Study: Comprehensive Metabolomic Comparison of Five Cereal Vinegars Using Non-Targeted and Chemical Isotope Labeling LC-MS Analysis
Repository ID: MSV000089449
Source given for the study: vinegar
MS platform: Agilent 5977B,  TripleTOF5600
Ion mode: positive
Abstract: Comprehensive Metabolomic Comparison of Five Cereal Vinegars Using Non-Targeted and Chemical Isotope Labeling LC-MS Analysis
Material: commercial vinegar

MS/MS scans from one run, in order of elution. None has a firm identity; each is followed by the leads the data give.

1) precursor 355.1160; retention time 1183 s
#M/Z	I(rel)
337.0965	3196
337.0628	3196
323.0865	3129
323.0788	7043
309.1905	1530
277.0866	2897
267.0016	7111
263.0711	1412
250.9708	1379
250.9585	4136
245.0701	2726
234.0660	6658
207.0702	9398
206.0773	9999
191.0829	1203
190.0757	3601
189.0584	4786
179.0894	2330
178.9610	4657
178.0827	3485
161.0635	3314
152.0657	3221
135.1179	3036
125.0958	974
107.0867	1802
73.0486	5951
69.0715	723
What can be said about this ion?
Low-mass fragments fit 135.1179 C10H15+, 107.0867 C8H11+. Formula: undetermined. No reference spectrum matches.

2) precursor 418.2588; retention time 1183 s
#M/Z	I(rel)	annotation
418.2615	9999	C24H36NO5+ (precursor)
275.1894	1545	C17H25NO2+•
156.8892	1749
124.0400	6225	C6H6NO2+
117.0721	1008
72.0816	395	C4H10N+
What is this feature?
Best ion formula, uncertain: C24H36NO5+. Estimated probability 0.74.
Possible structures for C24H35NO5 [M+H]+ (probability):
15% CC1CCC2C(C)C(OC(=O)c3ccncc3)OC3OC(C)(C(C)C)CCC1C32O
85% none of these

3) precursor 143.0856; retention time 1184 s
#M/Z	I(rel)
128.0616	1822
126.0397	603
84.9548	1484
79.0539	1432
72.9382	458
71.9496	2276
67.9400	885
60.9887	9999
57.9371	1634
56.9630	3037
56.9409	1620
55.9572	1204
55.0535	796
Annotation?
Formula: undetermined. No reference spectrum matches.

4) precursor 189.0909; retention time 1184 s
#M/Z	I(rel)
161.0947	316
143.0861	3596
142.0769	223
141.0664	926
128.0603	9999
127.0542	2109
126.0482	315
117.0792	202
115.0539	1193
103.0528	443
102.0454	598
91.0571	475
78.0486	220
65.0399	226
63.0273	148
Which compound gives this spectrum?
Best ion formula, uncertain: C12H13O2+. This spectrum alone may not be enough to confirm it. Much of the strong signal is not assigned to this ion.

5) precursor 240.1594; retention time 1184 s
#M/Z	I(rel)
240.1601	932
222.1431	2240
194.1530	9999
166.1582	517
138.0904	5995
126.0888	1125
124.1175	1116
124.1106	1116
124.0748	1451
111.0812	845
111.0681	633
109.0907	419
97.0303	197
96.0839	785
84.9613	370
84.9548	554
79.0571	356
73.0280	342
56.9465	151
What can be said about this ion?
The ion is C13H22NO3+. This scan alone may not settle the call.

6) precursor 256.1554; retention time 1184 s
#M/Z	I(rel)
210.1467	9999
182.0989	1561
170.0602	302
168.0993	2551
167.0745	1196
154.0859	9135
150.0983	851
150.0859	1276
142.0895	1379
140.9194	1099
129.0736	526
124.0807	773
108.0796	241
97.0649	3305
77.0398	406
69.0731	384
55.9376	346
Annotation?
Best ion formula, uncertain: C13H22NO4+. This scan alone may not settle the call.

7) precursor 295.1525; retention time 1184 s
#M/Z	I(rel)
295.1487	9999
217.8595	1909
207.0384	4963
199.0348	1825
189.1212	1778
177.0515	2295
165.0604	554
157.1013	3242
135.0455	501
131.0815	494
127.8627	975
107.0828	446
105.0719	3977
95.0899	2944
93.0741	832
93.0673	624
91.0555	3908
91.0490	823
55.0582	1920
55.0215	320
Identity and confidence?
Low-mass fragments fit 157.1013 C12H13+, 131.0815 C5H11N2O2+, 91.0555 C7H7+. Formula: undetermined. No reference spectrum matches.

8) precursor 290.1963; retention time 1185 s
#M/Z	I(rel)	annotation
244.1243	563
213.1483	9999	C12H21O3+ loss of C2H7NO2
195.1362	4028
181.1150	5092
145.1033	868
131.0615	825
106.0631	371
91.0526	688
55.0594	803
55.0190	1337	C3H3O+
Identity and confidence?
Best ion formula, uncertain: C14H28NO5+. Estimated probability 0.83.

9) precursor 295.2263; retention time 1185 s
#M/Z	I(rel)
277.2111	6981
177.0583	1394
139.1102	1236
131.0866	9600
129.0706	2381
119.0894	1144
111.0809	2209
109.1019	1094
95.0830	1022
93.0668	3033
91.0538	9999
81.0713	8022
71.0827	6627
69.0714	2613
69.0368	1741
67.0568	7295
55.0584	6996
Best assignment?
The ion is C18H31O3+.

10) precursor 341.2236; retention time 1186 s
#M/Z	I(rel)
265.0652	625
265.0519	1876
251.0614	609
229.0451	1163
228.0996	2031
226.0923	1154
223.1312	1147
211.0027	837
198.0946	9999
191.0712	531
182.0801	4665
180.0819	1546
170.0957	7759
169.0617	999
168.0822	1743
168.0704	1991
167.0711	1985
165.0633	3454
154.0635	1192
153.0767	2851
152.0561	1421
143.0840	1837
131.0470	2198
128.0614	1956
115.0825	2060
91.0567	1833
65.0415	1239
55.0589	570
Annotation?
Best ion formula, uncertain: C21H29N2O2+. Much of the strong signal is not assigned to this ion.

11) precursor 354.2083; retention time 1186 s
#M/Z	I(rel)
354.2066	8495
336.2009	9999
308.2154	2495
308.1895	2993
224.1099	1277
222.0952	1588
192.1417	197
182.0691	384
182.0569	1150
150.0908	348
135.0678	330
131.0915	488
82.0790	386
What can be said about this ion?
Ranked ion formulas (unconfirmed): C19H32NO3S+ 0.35. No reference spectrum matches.

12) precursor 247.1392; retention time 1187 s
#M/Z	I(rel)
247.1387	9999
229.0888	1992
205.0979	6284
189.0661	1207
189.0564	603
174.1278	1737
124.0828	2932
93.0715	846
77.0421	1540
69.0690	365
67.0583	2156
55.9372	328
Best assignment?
Low-mass fragments fit 174.1278 C12H16N+, 69.0690 C5H9+. Formula: undetermined. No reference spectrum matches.

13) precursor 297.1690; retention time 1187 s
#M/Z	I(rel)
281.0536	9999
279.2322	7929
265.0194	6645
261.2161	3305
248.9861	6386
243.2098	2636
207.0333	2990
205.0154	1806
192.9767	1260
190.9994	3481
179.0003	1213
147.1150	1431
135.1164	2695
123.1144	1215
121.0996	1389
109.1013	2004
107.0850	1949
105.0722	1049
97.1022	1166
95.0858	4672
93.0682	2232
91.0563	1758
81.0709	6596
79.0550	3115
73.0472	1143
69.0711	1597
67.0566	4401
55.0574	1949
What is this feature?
Likely siloxane background ion. This scan alone may not settle the call. Estimated probability 0.93.

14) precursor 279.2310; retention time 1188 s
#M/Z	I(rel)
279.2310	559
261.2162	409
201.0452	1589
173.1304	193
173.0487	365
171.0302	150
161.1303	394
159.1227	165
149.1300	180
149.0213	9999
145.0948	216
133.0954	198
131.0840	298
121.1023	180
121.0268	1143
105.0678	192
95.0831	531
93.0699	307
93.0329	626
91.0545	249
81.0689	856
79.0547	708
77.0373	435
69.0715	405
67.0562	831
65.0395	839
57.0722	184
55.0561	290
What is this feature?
The ion is C18H31O2+. This scan alone may not settle the call. Much of the strong signal is not assigned to this ion.

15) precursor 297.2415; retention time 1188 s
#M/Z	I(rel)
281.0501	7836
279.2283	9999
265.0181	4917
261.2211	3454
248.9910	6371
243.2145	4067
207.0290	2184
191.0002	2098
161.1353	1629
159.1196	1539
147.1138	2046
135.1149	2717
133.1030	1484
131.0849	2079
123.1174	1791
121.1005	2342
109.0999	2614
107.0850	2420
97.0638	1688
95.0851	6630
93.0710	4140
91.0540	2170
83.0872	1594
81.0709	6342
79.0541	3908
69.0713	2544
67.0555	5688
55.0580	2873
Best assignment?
Best ion formula, uncertain: C18H33O3+.

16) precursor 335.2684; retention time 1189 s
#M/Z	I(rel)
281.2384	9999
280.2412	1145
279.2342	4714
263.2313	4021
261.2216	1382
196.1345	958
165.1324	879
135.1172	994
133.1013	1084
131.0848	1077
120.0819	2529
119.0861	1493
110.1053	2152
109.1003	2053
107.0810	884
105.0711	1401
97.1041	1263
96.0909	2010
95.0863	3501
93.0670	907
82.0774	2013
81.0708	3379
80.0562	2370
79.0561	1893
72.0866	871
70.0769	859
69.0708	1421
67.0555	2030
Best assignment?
Neutral losses: 3 H2O to 281.2384. Low-mass fragments fit 135.1172 C10H15+, 133.1013 C10H13+, 120.0819 C8H10N+, 119.0861 C9H11+, 107.0810 C3H11N2O2+, 105.0711 C8H9+, 95.0863 C7H11+, 81.0708 C6H9+, 69.0708 C5H9+, 67.0555 C5H7+. Formula: undetermined. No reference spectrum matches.

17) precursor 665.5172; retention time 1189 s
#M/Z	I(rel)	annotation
387.1765	172
386.1538	229
333.2632	5405	C18H37O5+
315.2518	1035	C18H35O4+
297.2412	6865	C18H33O3+
279.2294	9999
261.2362	190
261.2200	1133
243.2094	998
223.1714	218
223.1629	174
209.1561	548
205.1647	334
201.1648	207
197.1616	164
175.1486	154
161.1336	333
159.1165	184
147.1198	141
137.1326	137
135.1150	407
133.1021	135
123.1217	162
123.1095	129
109.1016	274
99.0807	174
81.0705	184
67.0553	155
Identity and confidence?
The ion is C36H73O10+. Class: Fatty Acyls. Estimated probability 0.99.

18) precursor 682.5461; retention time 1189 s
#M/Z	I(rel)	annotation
664.3214	345
386.1704	657
371.1964	193
365.2729	511
356.2592	1072	C23H34NO2+
356.2377	1189
355.2649	818	C24H35O2+
355.2366	1511	C19H33NO5+•
350.3002	375
350.1899	250
350.1754	312
349.1847	1249	C16H29O8+
333.2617	9999
315.2560	1186
315.2395	356
297.2428	3969	C18H33O3+
297.2220	345
279.2327	5771	C18H31O2+
261.2188	2052
243.2113	208
213.1217	146
123.1189	148
Best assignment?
The ion is C36H76NO10+. This ion alone may not settle the call. Estimated probability 0.90.

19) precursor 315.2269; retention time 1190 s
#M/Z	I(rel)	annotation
279.2307	9999
261.2221	5356	C18H29O+ loss of CH3NaO
243.2062	1240
187.1503	1457
173.1294	1046
161.1301	1374
159.1147	873
147.1170	1450	C11H15+
145.1014	1155	C11H13+
137.1339	1340	C10H17+
135.1159	2219
133.1014	1072	C10H13+
123.1153	915
121.1001	1837
117.0677	922
109.0994	2712
107.0851	1979	C8H11+
105.0686	1473
97.0630	861	C4H10NaO+
95.0850	4946	C7H11+
93.0712	3203	C7H9+
91.0549	1166	C7H7+
81.0708	5395	C6H9+
79.0544	2619	C6H7+
77.0413	958
69.0714	2373
67.0555	4792	C5H7+
55.0560	2546
Annotation?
Best ion formula, uncertain: C19H32NaO2+. Estimated probability 0.75.
